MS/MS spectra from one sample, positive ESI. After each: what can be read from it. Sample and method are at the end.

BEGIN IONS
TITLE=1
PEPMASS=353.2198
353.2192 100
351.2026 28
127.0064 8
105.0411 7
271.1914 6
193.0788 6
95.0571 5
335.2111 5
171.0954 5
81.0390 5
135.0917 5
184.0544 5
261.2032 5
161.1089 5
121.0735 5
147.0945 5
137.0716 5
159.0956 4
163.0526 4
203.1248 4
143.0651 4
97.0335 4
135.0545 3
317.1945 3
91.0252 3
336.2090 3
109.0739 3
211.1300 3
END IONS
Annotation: Best ion formula, uncertain: C20H30N2NaO2+. This scan alone may not settle the call. Retention time: 4.1 min.

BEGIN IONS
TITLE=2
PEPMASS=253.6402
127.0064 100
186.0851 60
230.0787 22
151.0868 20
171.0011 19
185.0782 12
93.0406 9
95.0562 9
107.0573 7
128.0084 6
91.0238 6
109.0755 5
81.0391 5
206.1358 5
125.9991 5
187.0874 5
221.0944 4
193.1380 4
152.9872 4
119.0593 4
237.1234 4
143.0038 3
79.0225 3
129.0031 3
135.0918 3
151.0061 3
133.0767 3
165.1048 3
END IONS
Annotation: No confident formula. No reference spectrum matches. Retention time: 3.7 min.

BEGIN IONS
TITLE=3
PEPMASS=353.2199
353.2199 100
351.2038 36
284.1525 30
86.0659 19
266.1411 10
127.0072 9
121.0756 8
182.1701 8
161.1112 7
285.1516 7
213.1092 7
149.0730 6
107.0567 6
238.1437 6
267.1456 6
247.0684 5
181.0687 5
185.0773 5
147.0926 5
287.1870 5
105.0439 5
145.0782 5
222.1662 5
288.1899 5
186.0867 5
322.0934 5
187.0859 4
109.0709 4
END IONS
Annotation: Best ion formula, uncertain: C20H30N2NaO2+. This scan alone may not settle the call. Retention time: 3.8 min.

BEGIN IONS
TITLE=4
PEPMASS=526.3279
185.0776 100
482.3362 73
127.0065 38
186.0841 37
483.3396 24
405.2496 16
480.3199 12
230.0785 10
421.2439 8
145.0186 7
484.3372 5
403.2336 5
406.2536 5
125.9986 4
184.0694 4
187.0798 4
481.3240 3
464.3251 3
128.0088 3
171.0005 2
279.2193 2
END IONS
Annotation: Precursor loses CO2 to 482.3362, CH2O2 to 480.3199. No confident formula. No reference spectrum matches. Retention time: 3.7 min.

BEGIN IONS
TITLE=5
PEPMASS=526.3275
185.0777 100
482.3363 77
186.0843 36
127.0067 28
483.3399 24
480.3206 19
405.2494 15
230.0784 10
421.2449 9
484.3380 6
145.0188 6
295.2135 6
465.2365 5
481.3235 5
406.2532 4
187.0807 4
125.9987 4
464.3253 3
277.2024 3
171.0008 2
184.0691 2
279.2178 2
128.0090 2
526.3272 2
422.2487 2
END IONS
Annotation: Precursor loses CO2 to 482.3363, CH2O2 to 480.3206. No confident formula. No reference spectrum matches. Retention time: 3.6 min.

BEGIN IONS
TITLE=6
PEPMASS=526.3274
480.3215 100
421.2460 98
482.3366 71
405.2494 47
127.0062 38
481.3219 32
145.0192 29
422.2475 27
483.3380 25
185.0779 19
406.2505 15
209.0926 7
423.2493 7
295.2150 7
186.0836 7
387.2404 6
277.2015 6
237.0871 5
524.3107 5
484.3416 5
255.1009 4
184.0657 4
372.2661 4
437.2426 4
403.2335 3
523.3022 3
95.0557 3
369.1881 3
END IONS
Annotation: Precursor loses CO2 to 482.3366, CH2O2 to 480.3215. No confident formula. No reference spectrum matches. Retention time: 3.8 min.

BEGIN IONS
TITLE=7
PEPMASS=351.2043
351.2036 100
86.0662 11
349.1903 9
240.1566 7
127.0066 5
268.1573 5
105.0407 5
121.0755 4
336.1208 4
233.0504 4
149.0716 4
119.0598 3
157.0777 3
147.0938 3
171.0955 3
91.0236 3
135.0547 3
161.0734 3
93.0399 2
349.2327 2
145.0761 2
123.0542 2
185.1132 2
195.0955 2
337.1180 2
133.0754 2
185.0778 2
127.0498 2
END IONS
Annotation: By mass alone: 145.0761 C9H9N2+, 133.0754 C8H9N2+, 127.0498 C5H7N2O2+, 121.0755 C7H9N2+, 119.0598 C7H7N2+. No confident formula. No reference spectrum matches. Retention time: 4.0 min.

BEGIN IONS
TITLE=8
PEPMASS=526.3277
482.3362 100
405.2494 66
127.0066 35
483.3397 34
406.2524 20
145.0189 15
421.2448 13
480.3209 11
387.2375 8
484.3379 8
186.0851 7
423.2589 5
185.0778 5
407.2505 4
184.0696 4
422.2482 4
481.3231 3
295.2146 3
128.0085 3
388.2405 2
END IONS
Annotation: Precursor loses CO2 to 482.3362, CH2O2 to 480.3209. No confident formula. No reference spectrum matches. Retention time: 3.8 min.

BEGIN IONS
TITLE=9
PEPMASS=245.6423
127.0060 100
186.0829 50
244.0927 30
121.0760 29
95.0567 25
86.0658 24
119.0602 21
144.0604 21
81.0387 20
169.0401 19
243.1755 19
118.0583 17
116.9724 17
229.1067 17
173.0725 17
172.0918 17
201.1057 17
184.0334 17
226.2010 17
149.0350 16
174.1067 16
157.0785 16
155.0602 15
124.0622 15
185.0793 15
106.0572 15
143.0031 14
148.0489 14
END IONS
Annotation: No confident formula. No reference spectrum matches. Retention time: 3.8 min.

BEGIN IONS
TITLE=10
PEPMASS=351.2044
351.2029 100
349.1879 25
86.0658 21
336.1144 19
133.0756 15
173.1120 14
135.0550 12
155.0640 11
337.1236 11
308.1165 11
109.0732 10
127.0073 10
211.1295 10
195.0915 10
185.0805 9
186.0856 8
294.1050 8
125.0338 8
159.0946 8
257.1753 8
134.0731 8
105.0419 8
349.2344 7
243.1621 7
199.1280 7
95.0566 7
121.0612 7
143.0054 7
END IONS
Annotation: By mass alone: 133.0756 C8H9N2+, 125.0338 C5H5N2O2+. No confident formula. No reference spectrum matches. Retention time: 3.7 min.

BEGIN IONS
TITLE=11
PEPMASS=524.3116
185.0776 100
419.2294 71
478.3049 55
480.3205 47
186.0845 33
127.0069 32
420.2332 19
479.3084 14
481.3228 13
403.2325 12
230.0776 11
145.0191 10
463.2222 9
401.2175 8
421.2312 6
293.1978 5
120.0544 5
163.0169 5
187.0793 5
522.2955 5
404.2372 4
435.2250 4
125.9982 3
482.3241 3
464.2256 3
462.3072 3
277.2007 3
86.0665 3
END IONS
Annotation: Precursor loses CO2 to 480.3205, CH2O2 to 478.3049. No confident formula. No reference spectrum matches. Retention time: 3.5 min.

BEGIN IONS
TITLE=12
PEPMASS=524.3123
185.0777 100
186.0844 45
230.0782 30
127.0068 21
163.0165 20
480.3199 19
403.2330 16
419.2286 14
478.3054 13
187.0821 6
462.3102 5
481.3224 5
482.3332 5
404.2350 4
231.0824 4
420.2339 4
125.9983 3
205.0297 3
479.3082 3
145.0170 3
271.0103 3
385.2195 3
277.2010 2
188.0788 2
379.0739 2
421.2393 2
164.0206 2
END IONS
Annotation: Precursor loses CO2 to 480.3199, CH2O2 to 478.3054. No confident formula. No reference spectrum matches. Retention time: 3.5 min.

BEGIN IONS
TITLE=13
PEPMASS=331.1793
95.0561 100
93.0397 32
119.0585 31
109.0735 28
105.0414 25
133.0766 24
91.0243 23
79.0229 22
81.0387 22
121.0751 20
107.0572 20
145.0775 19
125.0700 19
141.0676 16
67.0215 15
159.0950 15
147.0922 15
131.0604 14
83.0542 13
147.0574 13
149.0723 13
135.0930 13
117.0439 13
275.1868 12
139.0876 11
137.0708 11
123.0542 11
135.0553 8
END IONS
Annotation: By mass alone: 147.0922 C9H11N2+, 131.0604 C8H7N2+, 117.0439 C7H5N2+. No confident formula. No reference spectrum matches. Retention time: 4.0 min.

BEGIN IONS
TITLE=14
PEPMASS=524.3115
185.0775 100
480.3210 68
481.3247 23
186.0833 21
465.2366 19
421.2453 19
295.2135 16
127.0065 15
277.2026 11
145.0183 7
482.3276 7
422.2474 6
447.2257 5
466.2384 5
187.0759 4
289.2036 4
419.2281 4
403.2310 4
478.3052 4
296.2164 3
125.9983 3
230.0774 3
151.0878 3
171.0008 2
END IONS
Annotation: Precursor loses CO2 to 480.3210, C3H9N to 465.2366. No confident formula. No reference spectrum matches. Retention time: 3.6 min.

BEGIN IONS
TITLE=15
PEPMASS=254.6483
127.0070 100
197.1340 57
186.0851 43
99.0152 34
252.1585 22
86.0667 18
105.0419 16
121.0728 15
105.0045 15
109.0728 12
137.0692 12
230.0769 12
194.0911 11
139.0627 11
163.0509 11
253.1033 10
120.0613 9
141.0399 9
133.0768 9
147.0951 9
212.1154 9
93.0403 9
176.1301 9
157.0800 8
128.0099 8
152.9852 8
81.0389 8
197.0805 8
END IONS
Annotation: No confident formula. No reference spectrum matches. Retention time: 3.8 min.

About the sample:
Study organism: Several mushrooms species
Instrument: impact HD
Sample: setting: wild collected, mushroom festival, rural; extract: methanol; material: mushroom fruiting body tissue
Dataset: Mount Pisgah Mushrooms 2019 Samples
